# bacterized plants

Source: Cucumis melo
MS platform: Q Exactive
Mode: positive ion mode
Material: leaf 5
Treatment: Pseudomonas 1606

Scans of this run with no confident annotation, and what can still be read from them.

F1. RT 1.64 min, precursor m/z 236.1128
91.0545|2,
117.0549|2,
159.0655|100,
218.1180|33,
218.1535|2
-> [M+NH4]+ of C9H14O6; a weak lead is triacetin, CC(=O)OCC(COC(C)=O)OC(C)=O or something close to it. Estimated probability 0.52.
Assigned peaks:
159.0655 C7H11O4+
Possible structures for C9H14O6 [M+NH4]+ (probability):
triacetin, CC(=O)OCC(COC(C)=O)OC(C)=O 48%
other 52%

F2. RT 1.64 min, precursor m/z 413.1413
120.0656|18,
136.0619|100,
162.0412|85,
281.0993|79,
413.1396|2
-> [M+H]+ of C15H20N6O8, probably N6-Threonylcarbamoyladenosine, CC(O)C(NC(=O)Nc1ncnc2c1ncn2C1OC(CO)C(O)C1O)C(=O)O. Class: Purine nucleosides. Estimated probability 0.76.
Assigned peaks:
120.0656 C4H10NO3+ (*NC(C(=O)O)C(C)O)
136.0619 C5H6N5+ protonated adenine
162.0412 C6H4N5O+
281.0993 C10H13N6O4+ (*n1cnc2c(NC(=O)NC(C(=O)O)C(C)O)ncnc21)
413.1396 C15H21N6O8+ (precursor)
Possible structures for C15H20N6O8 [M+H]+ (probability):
N6-Threonylcarbamoyladenosine, CC(O)C(NC(=O)Nc1ncnc2c1ncn2C1OC(CO)C(O)C1O)C(=O)O 76%
other 24%

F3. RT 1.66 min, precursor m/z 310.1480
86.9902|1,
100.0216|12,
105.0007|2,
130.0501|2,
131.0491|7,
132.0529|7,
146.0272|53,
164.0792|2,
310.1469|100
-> Ion formula C15H21N2O5+; adduct and structure open. The selected precursor is its M+1 isotope peak.

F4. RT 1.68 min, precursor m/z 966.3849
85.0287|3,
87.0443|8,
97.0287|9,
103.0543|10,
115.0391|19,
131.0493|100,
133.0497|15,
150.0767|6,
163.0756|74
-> Best ion formula, uncertain: C42H64NO24+. Estimated probability 0.67.
Assigned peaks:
87.0443 C4H7O2+
97.0287 C5H5O2+
103.0543 C8H7+
115.0391 C5H7O3+
131.0493 C9H7O+
133.0497 C5H9O4+
150.0767 C5H12NO4+
163.0756 C10H11O2+

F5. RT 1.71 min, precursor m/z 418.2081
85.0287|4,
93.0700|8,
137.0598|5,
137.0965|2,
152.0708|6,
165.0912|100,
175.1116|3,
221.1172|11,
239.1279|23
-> C19H32NO9+; most likely C19H28O9 as [M+NH4]+. No structure assigned. Estimated probability 0.77.
Assigned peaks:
85.0287 C4H5O2+
93.0700 C7H9+
137.0598 C8H9O2+
152.0708 C8H10NO2+
165.0912 C10H13O2+
221.1172 C13H17O3+
239.1279 C13H19O4+

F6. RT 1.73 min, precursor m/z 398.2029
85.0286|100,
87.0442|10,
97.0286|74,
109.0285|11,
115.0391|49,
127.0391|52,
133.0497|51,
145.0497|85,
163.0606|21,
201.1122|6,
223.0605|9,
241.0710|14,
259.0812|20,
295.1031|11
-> [M+NH4]+ of C16H28O10; a weak lead is C=C(C)CCOC1OC(COC2OCC(O)C(O)C2O)C(O)C(O)C1O or something close to it. Class: Fatty Acyls. Estimated probability 0.52.
Assigned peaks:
85.0286 C4H5O2+
87.0442 C4H7O2+
97.0286 C5H5O2+
109.0285 C6H5O2+
115.0391 C5H7O3+
127.0391 C6H7O3+
133.0497 C5H9O4+
145.0497 C6H9O4+
163.0606 C6H11O5+
201.1122 C10H17O4+
295.1031 C11H19O9+
Possible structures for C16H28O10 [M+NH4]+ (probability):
C=C(C)CCOC1OC(COC2OCC(O)C(O)C2O)C(O)C(O)C1O 8%
C=C(C)CCOC1OC(COC2OC(CO)C(O)C2O)C(O)C(O)C1O 5%
CCC=CCOC1OC(COC2OCC(O)C(O)C2O)C(O)C(O)C1O 5%
other 82%

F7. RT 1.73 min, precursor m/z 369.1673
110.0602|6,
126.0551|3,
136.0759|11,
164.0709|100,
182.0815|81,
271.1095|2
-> Best ion formula, uncertain: C17H25N2O7+. Another ion of the same compound would help confirm this. Estimated probability 0.63.
Assigned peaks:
110.0602 C6H8NO+
136.0759 C8H10NO+
164.0709 C9H10NO2+
182.0815 C9H12NO3+

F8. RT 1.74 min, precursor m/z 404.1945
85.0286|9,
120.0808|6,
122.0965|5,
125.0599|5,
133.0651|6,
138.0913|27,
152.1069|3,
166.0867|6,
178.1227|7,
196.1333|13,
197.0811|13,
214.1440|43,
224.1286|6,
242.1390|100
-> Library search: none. No formula scored well. Low-mass fragments fit 166.0867 C9H12NO2+, 138.0913 C8H12NO+, 122.0965 C8H12N+, 120.0808 C8H10N+, 85.0286 C4H5O2+.

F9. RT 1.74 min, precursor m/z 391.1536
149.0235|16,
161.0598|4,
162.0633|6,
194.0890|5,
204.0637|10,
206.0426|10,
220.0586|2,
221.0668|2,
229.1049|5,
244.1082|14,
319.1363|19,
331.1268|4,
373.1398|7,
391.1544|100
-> Best ion formula, uncertain: C16H27N2O7S+. Another ion of the same compound would help confirm this. Estimated probability 0.65.
Assigned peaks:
149.0235 C8H5O3+
161.0598 C10H9O2+
229.1049 C15H17S+
391.1544 C16H27N2O7S+ (precursor)

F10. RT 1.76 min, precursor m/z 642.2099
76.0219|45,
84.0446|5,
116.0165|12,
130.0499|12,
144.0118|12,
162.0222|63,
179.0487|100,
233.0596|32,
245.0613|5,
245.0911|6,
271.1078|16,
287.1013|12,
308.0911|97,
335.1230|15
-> Best ion formula, uncertain: C26H36N5O12S+. Estimated probability 0.62.
Assigned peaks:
76.0219 C2H6NS+
84.0446 C4H6NO+
116.0165 C4H6NOS+
130.0499 C5H8NO3+
144.0118 C5H6NO2S+
162.0222 C5H8NO3S+
245.0613 C5H13N2O9+
245.0911 C5H17N4O5S+

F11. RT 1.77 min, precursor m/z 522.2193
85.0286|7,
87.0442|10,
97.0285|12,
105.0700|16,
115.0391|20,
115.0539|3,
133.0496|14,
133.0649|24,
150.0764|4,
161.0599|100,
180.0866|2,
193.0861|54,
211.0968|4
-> [M+NH4]+ of C22H32O13; a weak lead is COc1cc(C=CCO)cc(OC)c1OC1OC(CO)C(O)C(O)C1OC1OCC(O)(CO)C1O or something close to it. Class: Organooxygen compounds. Estimated probability 0.53.
Assigned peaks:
85.0286 C4H5O2+
87.0442 C4H7O2+
97.0285 C5H5O2+
105.0700 C8H9+
115.0391 C5H7O3+
133.0496 C5H9O4+
133.0649 C9H9O+
150.0764 C5H12NO4+
161.0599 C10H9O2+
193.0861 C11H13O3+
Possible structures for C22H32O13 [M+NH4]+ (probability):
Tinosinen, COc1cc(C=CCO)cc(OC)c1OC1OC(CO)C(O)C(OC2OCC(O)(CO)C2O)C1O 28%
COc1cc(C=CCO)cc(OC)c1OC1OC(CO)C(O)C(O)C1OC1OCC(O)(CO)C1O 19%
COc1cc(C=CCO)cc(OC2OC(CO)C(O)C(O)C2OC2OCC(O)(CO)C2O)c1OC 5%
COc1cc(C=CCO)cc(OC)c1OC1OCC(O)(COC2OC(CO)C(O)C(O)C2O)C1O 5%
COc1cc(C=CCO)cc(OC)c1OC1OC(COC2OCC(O)(CO)C2O)C(O)C(O)C1O 5%
other 38%

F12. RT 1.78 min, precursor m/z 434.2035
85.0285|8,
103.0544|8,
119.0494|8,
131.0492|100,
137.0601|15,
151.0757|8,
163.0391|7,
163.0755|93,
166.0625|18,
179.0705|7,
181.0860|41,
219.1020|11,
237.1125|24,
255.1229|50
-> [M+NH4]+ of C19H28O10; a weak lead is COc1cc(C=CCO)ccc1OC(CO)COC1OC(CO)C(O)C(O)C1O or something close to it. Estimated probability 0.52.
Assigned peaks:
85.0285 C4H5O2+
103.0544 C8H7+
119.0494 C8H7O+
131.0492 C9H7O+
137.0601 C8H9O2+
151.0757 C9H11O2+
163.0391 C9H7O3+
163.0755 C10H11O2+
166.0625 C9H10O3+•
179.0705 C10H11O3+
181.0860 C10H13O3+
219.1020 C13H15O3+
237.1125 C13H17O4+
255.1229 C13H19O5+
Possible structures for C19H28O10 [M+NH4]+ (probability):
COc1cc(C=CCO)ccc1OC(CO)COC1OC(CO)C(O)C(O)C1O 28%
COc1cc(C=CCOC(CO)COC2OC(CO)C(O)C(O)C2O)ccc1O 13%
other 59%

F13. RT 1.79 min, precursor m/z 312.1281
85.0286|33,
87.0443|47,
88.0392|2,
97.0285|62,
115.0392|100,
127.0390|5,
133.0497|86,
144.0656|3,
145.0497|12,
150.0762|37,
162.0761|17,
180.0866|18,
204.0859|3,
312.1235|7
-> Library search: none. No formula scored well. Neutral losses: C5H8O4 to 180.0866, C6H10O5 to 150.0762. Low-mass fragments fit 162.0761 C6H12NO4+, 150.0762 C5H12NO4+, 145.0497 C6H9O4+, 133.0497 C5H9O4+, 115.0392 C5H7O3+, 97.0285 C5H5O2+, 87.0443 C4H7O2+, 85.0286 C4H5O2+.

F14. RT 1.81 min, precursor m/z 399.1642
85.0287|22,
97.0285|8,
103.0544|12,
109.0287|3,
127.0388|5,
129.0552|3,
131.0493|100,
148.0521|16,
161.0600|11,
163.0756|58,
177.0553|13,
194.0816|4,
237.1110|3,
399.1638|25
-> Ion formula C19H27O9+; adduct and structure open. A better scan would help confirm this. Estimated probability 0.91.
Assigned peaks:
85.0287 C4H5O2+
97.0285 C5H5O2+
103.0544 C8H7+
127.0388 C6H7O3+
131.0493 C9H7O+
148.0521 C9H8O2+•
161.0600 C10H9O2+
163.0756 C10H11O2+
177.0553 C10H9O3+
399.1638 C19H27O9+ (precursor)
Possible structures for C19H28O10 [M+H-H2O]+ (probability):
COc1cc(C=CCO)ccc1OC(CO)COC1OC(CO)C(O)C(O)C1O 11%
COc1cc(C=CCOC(CO)COC2OC(CO)C(O)C(O)C2O)ccc1O 4%
other 85%

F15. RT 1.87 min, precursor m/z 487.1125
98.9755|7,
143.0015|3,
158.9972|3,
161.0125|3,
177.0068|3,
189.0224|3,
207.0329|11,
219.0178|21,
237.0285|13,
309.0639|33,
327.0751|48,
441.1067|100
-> Likely metal adduct ion. Estimated probability 0.55.
